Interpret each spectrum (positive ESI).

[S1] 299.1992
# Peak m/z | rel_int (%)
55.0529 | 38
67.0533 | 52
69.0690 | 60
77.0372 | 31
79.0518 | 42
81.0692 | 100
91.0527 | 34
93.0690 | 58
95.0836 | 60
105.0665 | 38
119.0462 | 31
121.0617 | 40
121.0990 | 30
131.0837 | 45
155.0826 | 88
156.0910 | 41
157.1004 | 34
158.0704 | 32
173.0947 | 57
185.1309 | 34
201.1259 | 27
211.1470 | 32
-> The ion is C20H27O2+. Some main peaks are unassigned, so the spectrum may be mixed. RT 793 s.

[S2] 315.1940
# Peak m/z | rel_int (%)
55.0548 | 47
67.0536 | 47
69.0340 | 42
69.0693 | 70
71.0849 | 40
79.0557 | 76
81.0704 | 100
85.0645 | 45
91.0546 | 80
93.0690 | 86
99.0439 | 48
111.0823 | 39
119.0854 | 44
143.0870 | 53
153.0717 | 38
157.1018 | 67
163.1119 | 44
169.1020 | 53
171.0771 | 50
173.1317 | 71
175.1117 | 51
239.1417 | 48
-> Ion C20H27O3+, likely [M+H]+ of C20H26O3; structure open. RT 785 s.
Assigned peaks: 55.0548 C4H7+; 67.0536 C5H7+; 69.0340 C4H5O+; 69.0693 C5H9+; 71.0849 C5H11+; 81.0704 C6H9+; 85.0645 C5H9O+; 91.0546 C7H7+; 93.0690 C7H9+; 99.0439 C5H7O2+; 119.0854 C9H11+; 157.1018 C12H13+; 163.1119 C11H15O+; 169.1020 C13H13+; 173.1317 C13H17+; 175.1117 C12H15O+
Candidates for C20H26O3 [M+H]+, with the chance of each: 4-Oxoretinoic acid, CC(C=CC1=C(C)C(=O)CCC1(C)C)=CC=CC(C)=CC(=O)O, p=0.29; other, p=0.71

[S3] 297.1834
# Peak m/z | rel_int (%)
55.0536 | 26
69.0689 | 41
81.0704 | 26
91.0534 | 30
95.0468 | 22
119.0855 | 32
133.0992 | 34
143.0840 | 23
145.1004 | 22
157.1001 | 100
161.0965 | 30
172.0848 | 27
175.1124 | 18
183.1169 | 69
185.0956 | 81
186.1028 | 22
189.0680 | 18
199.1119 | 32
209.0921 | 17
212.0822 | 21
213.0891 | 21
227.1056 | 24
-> The ion is C20H25O2+. RT 799 s.

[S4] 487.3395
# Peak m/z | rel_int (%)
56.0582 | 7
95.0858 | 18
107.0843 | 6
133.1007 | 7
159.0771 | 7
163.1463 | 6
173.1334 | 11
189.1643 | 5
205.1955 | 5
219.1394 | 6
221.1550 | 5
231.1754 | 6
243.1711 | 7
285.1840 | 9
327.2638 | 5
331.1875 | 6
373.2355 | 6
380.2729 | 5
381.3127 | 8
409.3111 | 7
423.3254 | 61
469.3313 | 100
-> Ion C30H47O5+, likely [M+H]+ of C30H46O5; structure open. Likely class: Prenol lipids. RT 792 s.
Assigned peaks: 95.0858 C7H11+; 133.1007 C10H13+; 173.1334 C13H17+; 189.1643 C14H21+; 205.1955 C15H25+; 231.1754 C16H23O+; 285.1840 C19H25O2+; 409.3111 C28H41O2+ (loss of C2H6O3); 423.3254 C29H43O2+ (loss of CH2O2 + H2O); 469.3313 C30H45O4+ (loss of H2O)
Candidates for C30H46O5 [M+H]+, with the chance of each: Quillaic acid, CC1(C)CCC2(C(=O)O)C(O)CC3(C)C(=CCC4C5(C)CCC(O)C(C)(C=O)C5CCC43C)C2C1, p=0.21; actinidic acid, C=C1CCC2(C(=O)O)CCC3(C)C(=CCC4C5(C)CC(O)C(O)C(C)(CO)C5CCC43C)C2C1C, p=0.08; other, p=0.71

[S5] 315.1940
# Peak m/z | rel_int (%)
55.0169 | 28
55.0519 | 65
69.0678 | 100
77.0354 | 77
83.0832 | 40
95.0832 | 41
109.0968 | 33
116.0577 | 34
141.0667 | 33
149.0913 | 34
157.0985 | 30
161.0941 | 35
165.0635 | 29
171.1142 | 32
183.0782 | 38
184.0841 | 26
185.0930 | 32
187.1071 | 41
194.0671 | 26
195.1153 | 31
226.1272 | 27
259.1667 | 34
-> Best ion formula, uncertain: C20H27O3+. Some main peaks are unassigned, so the spectrum may be mixed. RT 787 s.

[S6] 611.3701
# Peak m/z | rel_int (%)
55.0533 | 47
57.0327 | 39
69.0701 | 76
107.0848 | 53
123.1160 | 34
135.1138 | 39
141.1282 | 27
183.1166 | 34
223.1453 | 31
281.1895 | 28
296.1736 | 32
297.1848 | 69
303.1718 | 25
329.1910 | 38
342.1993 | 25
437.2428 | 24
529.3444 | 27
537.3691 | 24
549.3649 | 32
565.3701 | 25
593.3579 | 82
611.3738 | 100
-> Best ion formula, uncertain: C40H51O5+. This ion alone may not settle the call. RT 789 s.
Assigned peaks: 55.0533 C4H7+; 57.0327 C3H5O+; 69.0701 C5H9+; 107.0848 C8H11+; 123.1160 C9H15+; 141.1282 C9H17O+; 183.1166 C14H15+; 281.1895 C20H25O+; 297.1848 C20H25O2+; 329.1910 C24H25O+; 342.1993 C25H26O+•; 529.3444 C39H45O+ (loss of CH6O4); 565.3701 C39H49O3+ (loss of CH2O2); 611.3738 C40H51O5+ (precursor)

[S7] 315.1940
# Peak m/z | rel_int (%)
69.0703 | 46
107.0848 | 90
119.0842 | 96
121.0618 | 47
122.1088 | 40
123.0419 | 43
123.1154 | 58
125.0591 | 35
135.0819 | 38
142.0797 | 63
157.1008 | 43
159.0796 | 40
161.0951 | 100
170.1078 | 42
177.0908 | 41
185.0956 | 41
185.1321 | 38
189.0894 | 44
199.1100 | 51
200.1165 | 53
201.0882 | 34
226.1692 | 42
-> The ion is C20H27O3+. RT 791 s.

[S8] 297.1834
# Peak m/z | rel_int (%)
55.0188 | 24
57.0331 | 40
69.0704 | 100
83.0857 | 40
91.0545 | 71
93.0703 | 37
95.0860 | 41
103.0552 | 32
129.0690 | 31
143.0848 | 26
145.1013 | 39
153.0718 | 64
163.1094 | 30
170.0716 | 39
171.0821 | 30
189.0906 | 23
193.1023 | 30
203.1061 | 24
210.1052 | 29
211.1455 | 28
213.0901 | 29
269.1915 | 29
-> Best ion formula, uncertain: C20H25O2+. RT 798 s.
Assigned peaks: 55.0188 C3H3O+; 57.0331 C3H5O+; 69.0704 C5H9+; 83.0857 C6H11+; 91.0545 C7H7+; 93.0703 C7H9+; 95.0860 C7H11+; 103.0552 C8H7+; 129.0690 C10H9+; 143.0848 C11H11+; 145.1013 C11H13+; 189.0906 C12H13O2+; 203.1061 C13H15O2+ (loss of C7H10)

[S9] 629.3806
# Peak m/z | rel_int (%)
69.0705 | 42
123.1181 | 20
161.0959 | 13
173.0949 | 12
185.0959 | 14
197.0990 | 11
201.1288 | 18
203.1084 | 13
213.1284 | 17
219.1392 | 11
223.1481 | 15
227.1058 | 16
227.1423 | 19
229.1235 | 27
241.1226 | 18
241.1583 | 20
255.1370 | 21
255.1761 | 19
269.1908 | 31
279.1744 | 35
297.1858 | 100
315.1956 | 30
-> Best ion formula, uncertain: C40H53O6+. RT 796 s.
Assigned peaks: 69.0705 C5H9+; 161.0959 C11H13O+; 185.0959 C13H13O+; 213.1284 C15H17O+; 223.1481 C17H19+; 227.1058 C15H15O2+; 227.1423 C16H19O+; 241.1226 C16H17O2+; 241.1583 C17H21O+; 255.1370 C17H19O2+; 269.1908 C19H25O+; 279.1744 C20H23O+; 297.1858 C20H25O2+; 315.1956 C20H27O3+

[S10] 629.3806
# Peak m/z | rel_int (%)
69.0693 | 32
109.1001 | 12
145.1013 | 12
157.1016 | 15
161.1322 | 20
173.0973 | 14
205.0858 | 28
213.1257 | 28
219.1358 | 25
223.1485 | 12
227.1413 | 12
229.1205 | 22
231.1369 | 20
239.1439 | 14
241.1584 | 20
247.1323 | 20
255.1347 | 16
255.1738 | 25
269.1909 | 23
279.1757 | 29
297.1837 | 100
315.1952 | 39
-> Best ion formula, uncertain: C40H53O6+. RT 785 s.
Assigned peaks: 69.0693 C5H9+; 145.1013 C11H13+; 157.1016 C12H13+; 161.1322 C12H17+; 205.0858 C12H13O3+; 223.1485 C17H19+; 239.1439 C17H19O+; 241.1584 C17H21O+; 247.1323 C15H19O3+; 255.1738 C18H23O+; 269.1909 C19H25O+; 279.1757 C20H23O+; 297.1837 C20H25O2+; 315.1952 C20H27O3+

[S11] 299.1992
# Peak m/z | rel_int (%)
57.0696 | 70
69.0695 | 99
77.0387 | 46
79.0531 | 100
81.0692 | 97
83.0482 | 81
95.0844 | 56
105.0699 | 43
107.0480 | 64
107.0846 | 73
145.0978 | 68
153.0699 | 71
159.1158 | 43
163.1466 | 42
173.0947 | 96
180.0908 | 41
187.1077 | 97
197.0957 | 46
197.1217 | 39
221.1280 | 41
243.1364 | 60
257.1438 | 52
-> The ion is C20H27O2+. RT 795 s.

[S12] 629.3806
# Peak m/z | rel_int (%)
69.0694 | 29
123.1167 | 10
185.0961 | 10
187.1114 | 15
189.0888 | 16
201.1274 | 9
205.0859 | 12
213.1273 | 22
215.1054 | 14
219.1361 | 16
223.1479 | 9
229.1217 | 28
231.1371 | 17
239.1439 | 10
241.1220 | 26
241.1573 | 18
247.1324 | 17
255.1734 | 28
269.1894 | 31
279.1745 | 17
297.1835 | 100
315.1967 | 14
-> The ion is C40H53O6+. RT 795 s.
Assigned peaks: 69.0694 C5H9+; 123.1167 C9H15+; 185.0961 C13H13O+; 187.1114 C13H15O+; 201.1274 C14H17O+; 205.0859 C12H13O3+; 213.1273 C15H17O+; 223.1479 C17H19+; 229.1217 C15H17O2+; 231.1371 C15H19O2+; 239.1439 C17H19O+; 241.1220 C16H17O2+; 247.1324 C15H19O3+; 255.1734 C18H23O+; 269.1894 C19H25O+; 279.1745 C20H23O+; 315.1967 C20H27O3+

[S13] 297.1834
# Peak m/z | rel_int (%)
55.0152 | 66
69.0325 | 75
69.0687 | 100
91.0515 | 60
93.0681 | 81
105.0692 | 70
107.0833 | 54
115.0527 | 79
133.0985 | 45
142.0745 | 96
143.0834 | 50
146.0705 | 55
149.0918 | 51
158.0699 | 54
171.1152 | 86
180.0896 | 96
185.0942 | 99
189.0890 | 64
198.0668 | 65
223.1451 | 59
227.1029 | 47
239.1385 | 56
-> Best ion formula, uncertain: C20H25O2+. Some main peaks are unassigned, so the spectrum may be mixed. RT 793 s.

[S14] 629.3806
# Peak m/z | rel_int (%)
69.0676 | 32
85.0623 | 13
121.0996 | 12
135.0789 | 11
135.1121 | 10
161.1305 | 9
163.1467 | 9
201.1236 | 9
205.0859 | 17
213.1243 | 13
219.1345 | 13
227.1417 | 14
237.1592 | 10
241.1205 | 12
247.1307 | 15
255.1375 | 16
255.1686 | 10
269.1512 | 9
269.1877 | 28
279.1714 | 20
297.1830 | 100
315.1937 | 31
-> The ion is C40H53O6+. A better scan would help confirm this. RT 786 s.

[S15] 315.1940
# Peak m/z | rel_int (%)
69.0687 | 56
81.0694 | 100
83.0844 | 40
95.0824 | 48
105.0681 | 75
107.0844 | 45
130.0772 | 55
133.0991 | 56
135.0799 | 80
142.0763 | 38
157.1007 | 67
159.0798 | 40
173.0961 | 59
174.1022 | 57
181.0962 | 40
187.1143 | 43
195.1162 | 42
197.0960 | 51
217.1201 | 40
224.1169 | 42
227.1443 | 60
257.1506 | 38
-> The ion is C20H27O3+. RT 786 s.

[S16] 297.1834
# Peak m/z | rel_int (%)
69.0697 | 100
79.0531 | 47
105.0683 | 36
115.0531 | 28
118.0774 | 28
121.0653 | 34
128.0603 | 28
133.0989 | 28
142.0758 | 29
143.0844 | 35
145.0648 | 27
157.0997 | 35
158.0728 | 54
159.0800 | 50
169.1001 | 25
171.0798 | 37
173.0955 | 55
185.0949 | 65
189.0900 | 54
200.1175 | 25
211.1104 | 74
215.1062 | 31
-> Ion C20H25O2+, likely [M+H]+ of C20H24O2; structure open. RT 795 s.

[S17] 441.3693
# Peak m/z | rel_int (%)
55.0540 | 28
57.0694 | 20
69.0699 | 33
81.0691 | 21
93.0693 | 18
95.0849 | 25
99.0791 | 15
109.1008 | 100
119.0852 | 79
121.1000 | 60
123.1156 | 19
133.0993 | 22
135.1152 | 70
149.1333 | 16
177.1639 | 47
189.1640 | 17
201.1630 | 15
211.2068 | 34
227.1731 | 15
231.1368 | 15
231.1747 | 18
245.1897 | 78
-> Best ion formula, uncertain: C30H49O2+. A better scan would help confirm this. RT 799 s.
Assigned peaks: 55.0540 C4H7+; 57.0694 C4H9+; 69.0699 C5H9+; 81.0691 C6H9+; 93.0693 C7H9+; 95.0849 C7H11+; 109.1008 C8H13+; 119.0852 C9H11+; 149.1333 C11H17+; 177.1639 C13H21+; 189.1640 C14H21+; 201.1630 C15H21+; 231.1747 C16H23O+; 245.1897 C17H25O+

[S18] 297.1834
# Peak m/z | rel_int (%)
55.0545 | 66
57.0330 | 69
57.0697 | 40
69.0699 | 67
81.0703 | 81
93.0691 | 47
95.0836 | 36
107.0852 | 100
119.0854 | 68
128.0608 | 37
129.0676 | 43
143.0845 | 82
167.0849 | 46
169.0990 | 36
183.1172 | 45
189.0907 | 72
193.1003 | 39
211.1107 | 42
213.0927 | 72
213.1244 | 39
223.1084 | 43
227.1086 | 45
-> Best ion formula, uncertain: C20H25O2+. RT 797 s.

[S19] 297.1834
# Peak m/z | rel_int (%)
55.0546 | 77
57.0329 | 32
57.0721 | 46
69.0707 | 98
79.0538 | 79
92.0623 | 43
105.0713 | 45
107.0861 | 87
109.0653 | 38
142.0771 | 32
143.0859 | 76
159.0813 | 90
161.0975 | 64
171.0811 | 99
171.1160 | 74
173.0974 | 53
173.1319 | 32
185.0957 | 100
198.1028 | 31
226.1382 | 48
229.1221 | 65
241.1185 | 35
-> Best ion formula, uncertain: C20H25O2+. RT 796 s.
Assigned peaks: 55.0546 C4H7+; 57.0329 C3H5O+; 69.0707 C5H9+; 79.0538 C6H7+; 92.0623 C7H8+•; 107.0861 C8H11+; 109.0653 C7H9O+; 142.0771 C11H10+•; 143.0859 C11H11+; 159.0813 C11H11O+; 171.0811 C12H11O+; 171.1160 C13H15+; 173.1319 C13H17+; 185.0957 C13H13O+; 229.1221 C15H17O2+ (loss of C5H8)

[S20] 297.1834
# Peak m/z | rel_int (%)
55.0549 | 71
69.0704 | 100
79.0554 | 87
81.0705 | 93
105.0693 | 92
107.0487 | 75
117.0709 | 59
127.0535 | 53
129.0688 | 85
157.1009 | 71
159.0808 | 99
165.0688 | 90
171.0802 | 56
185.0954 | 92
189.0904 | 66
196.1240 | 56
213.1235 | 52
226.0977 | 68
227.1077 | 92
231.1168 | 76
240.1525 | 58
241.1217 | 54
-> Best ion formula, uncertain: C20H25O2+. RT 794 s.
Assigned peaks: 55.0549 C4H7+; 69.0704 C5H9+; 81.0705 C6H9+; 105.0693 C8H9+; 107.0487 C7H7O+; 117.0709 C9H9+; 127.0535 C10H7+; 157.1009 C12H13+; 159.0808 C11H11O+; 171.0802 C12H11O+; 185.0954 C13H13O+; 189.0904 C12H13O2+; 196.1240 C15H16+•; 227.1077 C15H15O2+ (loss of C5H10); 231.1168 C18H15+ (loss of C2H10O2); 241.1217 C16H17O2+ (loss of C4H8)

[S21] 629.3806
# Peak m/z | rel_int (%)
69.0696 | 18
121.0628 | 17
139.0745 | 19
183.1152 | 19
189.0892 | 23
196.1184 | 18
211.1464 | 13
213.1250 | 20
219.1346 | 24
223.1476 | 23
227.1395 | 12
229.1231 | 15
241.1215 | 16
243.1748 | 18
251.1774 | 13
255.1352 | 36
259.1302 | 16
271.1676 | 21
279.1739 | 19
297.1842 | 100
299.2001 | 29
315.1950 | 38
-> The ion is C40H53O6+. A better scan would help confirm this. RT 787 s.
Assigned peaks: 69.0696 C5H9+; 139.0745 C8H11O2+; 223.1476 C17H19+; 229.1231 C15H17O2+; 241.1215 C16H17O2+; 243.1748 C17H23O+; 279.1739 C20H23O+; 297.1842 C20H25O2+; 299.2001 C20H27O2+; 315.1950 C20H27O3+

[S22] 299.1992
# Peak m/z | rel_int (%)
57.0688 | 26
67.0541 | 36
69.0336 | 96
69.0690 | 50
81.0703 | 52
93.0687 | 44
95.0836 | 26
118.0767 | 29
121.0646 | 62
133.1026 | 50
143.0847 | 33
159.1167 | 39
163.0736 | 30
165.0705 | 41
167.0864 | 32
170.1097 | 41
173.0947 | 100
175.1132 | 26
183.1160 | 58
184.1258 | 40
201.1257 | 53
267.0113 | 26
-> The ion is C20H27O2+. RT 790 s.

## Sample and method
Organism: Sandwithia guyanensis
Mass spectrometer: 6520 Quadrupole Time-of-Flight LC/MS
Study design: Untargeted LC-MS/MS profiling of a Sandwithia guyanensis bark extract and its chromatographic fractions. The runs are fractions of one extract, so no group comparison is designed.
Preparation in this study: Bark extract fractionated chromatographically; fractions analysed by LC-MS/MS in positive mode on an Agilent 6520 QTOF.
Fraction: F5
Material: bark
Data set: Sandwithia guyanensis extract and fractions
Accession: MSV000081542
